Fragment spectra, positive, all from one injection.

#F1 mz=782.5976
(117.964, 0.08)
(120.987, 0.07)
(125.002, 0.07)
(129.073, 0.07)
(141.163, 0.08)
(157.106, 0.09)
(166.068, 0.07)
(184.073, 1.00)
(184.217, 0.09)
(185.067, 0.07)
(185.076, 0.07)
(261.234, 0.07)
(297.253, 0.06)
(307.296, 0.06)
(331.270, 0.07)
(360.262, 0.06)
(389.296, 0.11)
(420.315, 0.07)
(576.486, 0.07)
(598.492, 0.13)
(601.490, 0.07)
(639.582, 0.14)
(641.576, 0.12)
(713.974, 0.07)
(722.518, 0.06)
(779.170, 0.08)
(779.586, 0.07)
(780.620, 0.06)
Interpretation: Losses from the precursor: C2H8NO4P to 641.576. By mass alone: 141.163 C10H21+. Observed at 14.8 min.

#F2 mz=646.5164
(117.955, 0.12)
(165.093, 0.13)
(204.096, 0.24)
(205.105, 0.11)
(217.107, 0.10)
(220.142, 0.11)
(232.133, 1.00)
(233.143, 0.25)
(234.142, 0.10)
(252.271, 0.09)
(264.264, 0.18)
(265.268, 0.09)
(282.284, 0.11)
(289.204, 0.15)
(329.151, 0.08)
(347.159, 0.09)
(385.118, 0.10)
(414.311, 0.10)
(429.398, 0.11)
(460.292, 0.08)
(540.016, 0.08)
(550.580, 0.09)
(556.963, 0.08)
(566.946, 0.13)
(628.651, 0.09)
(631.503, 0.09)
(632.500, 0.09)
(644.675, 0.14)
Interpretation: Tentative composition C36H73NO6P+. Observed at 15.4 min.

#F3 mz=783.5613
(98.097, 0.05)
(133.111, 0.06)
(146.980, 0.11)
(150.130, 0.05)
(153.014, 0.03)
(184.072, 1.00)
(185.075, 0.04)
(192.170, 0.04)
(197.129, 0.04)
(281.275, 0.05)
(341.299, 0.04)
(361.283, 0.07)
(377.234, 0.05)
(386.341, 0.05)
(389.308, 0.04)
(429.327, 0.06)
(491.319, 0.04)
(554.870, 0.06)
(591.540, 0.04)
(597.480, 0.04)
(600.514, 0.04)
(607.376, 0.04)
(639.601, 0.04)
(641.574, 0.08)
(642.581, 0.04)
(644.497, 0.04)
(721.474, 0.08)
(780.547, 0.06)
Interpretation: Tentative composition C43H80N2O8P+. Observed at 15.0 min.
Peaks:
- m/z 184.072 C5H15NO4P+
- m/z 386.341 C26H44NO+
- m/z 491.319 C24H48N2O6P+
- m/z 642.581 C42H76NO3+

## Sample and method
Organism or sample type: Mus musculus
Instrument: maXis
Study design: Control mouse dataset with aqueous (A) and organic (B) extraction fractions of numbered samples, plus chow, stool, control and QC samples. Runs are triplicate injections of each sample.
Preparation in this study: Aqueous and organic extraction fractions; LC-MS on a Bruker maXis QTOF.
Extract: aqueous
Project: Mouse dataset
Accession: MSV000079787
